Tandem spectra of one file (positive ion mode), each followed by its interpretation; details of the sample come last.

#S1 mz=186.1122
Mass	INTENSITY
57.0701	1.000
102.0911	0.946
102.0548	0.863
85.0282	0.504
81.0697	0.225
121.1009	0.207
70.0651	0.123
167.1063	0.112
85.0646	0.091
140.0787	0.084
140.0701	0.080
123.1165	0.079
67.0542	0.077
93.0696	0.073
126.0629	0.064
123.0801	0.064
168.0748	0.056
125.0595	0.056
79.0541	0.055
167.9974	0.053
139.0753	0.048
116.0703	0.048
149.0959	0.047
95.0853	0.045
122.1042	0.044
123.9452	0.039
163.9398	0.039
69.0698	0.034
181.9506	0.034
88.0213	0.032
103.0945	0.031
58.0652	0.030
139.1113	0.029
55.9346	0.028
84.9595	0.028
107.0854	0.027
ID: Likely formula C9H15NO3 ([M+H]+, ion C9H16NO3+). tR 60 s.
Ranked candidates for C9H15NO3 [M+H]+: CC(=O)CC(=O)NC(=O)CC(C)C (in silico) 7%; 2-methyl-N-(3-oxobutanoyl)butanamide, CCC(C)C(=O)NC(=O)CC(C)=O 6%; N-(3-oxobutanoyl)pentanamide, CCCCC(=O)NC(=O)CC(C)=O 4%; none of these 83%
Fragment ions: 57.0701: C4H9+; 67.0542: C5H7+; 70.0651: C4H8N+; 79.0541: C6H7+; 81.0697: C6H9+; 85.0282: C4H5O2+; 85.0646: C5H9O+; 93.0696: C7H9+ (C2H7NO3 lost); 95.0853: C7H11+ (C2H5NO3 lost); 102.0548: C4H8NO2+ (C5H8O lost); 102.0911: C5H12NO+ (C4H4O2 lost); 116.0703: C5H10NO2+ (C4H6O lost); 123.0801: C8H11O+ (CH5NO2 lost); 125.0595: C7H9O2+ (C2H7NO lost); 139.0753: C8H11O2+ (CH5NO lost); 140.0701: C7H10NO2+ (C2H6O lost)

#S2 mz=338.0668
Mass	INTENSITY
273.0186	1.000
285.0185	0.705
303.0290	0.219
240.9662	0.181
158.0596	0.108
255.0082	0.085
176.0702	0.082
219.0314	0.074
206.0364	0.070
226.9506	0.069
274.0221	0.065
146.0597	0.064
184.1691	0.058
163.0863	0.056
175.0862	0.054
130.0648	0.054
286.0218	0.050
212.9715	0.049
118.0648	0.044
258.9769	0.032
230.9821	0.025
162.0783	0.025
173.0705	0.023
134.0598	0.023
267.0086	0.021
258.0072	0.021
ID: Likely formula C12H14Cl2N2O4 ([M+NH4]+, ion C12H18Cl2N3O4+). Class: Benzene and substituted derivatives. tR 66 s.
Ranked candidates for C12H14Cl2N2O4 [M+NH4]+: NC(=O)c1ccc(C(O)C(CO)NC(=O)C(Cl)Cl)cc1 18%; O=CNc1ccc(C(O)C(CO)NC(=O)C(Cl)Cl)cc1 (in silico) 12%; none of these 70%
Fragment ions: 118.0648: C8H8N+; 130.0648: C9H8N+; 146.0597: C9H8NO+; 158.0596: C10H8NO+; 163.0863: C9H11N2O+; 175.0862: C10H11N2O+; 176.0702: C10H10NO2+; 206.0364: C11H9ClNO+; 212.9715: C6H7Cl2O4+; 219.0314: C11H8ClN2O+; 255.0082: C11H9Cl2N2O+ (CH9NO3 lost); 273.0186: C11H11Cl2N2O2+ (CH7NO2 lost); 285.0185: C12H11Cl2N2O2+ (2 H2O + NH3 lost); 303.0290: C12H13Cl2N2O3+ (H2O + NH3 lost)

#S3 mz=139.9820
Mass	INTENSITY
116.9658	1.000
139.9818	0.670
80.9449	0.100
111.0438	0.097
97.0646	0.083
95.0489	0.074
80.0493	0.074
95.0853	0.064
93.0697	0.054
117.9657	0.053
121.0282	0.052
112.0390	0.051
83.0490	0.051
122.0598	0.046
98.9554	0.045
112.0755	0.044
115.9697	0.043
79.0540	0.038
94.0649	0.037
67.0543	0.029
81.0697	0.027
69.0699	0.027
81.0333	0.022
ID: No formula scored well. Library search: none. tR 66 s.

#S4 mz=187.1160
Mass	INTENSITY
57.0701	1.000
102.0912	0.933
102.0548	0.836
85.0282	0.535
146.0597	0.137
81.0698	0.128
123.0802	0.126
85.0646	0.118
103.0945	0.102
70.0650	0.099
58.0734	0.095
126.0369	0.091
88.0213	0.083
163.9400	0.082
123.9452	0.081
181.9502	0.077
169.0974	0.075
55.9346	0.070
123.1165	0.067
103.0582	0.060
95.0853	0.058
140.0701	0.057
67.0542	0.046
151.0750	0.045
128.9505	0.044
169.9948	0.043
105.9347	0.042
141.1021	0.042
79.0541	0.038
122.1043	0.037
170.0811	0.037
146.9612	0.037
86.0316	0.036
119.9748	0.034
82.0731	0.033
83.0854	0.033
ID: Tentative composition C9H16NO3+. What was isolated is the M+1 isotope of that ion. tR 64 s.

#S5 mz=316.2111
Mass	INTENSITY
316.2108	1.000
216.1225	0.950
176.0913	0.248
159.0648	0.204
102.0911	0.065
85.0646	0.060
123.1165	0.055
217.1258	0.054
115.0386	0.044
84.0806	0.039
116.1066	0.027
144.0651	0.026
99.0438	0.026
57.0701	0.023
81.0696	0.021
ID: Tentatively COC(=O)CCC(=O)OCCN1C(C)(C)CC(O)CC1(C)C (C16H29NO5, [M+H]+). tR 67 s.
Ranked candidates for C16H29NO5 [M+H]+: COC(=O)CCC(=O)OCCN1C(C)(C)CC(O)CC1(C)C 66%; C=C(CC(=O)OC)OOCCN1C(C)(C)CC(O)CC1(C)C 6%; COC(=O)CCC(=O)OCCN1C(C)(C)CCC(O)C1(C)C 3%; none of these 25%
Fragment ions: 84.0806: C5H10N+; 85.0646: C5H9O+; 102.0911: C5H12NO+; 115.0386: C5H7O3+; 123.1165: C9H15+; 159.0648: C7H11O4+; 176.0913: C7H14NO4+; 216.1225: C10H18NO4+; 316.2108: C16H30NO5+ precursor

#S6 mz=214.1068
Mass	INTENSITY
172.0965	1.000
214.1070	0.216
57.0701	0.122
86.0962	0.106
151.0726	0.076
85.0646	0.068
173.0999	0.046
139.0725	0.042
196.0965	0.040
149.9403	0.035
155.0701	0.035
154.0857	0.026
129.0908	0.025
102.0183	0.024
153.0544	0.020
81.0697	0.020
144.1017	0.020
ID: Likely formula C10H15NO4 ([M+H]+, ion C10H16NO4+). tR 62 s.
Fragment ions: 57.0701: C4H9+; 85.0646: C5H9O+; 86.0962: C5H12N+; 172.0965: C8H14NO3+ (C2H2O lost); 214.1070: C10H16NO4+ precursor

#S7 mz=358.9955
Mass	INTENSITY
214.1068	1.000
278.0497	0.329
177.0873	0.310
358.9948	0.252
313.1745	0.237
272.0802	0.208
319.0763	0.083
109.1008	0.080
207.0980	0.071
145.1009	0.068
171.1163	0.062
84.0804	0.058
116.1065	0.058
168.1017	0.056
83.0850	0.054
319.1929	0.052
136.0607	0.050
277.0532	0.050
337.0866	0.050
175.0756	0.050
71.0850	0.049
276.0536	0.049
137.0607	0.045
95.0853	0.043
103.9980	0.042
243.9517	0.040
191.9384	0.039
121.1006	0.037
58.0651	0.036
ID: Tentative composition C12H14Cl2KN2O4+. Another ion of the same compound would help confirm this. Some main peaks are unassigned, so the spectrum may be mixed. tR 67 s.

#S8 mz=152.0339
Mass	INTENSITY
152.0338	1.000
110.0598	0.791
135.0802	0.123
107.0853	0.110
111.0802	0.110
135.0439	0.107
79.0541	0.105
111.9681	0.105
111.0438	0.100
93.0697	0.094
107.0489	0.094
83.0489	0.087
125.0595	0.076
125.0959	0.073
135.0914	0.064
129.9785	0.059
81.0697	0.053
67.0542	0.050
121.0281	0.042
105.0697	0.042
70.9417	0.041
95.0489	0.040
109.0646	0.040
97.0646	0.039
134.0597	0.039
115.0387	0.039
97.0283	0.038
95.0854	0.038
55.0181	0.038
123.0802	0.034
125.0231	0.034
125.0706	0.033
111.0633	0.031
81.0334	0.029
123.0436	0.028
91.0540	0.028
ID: No formula scored well. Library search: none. tR 64 s.

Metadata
Species: Alternaria
Mass spectrometer: Q Exactive
Material: fungal culture extract
Extract: ethyl acetate
Method: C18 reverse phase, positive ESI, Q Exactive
Time: 3 weeks
Study: Chemical and Genetic Fungal Diversity
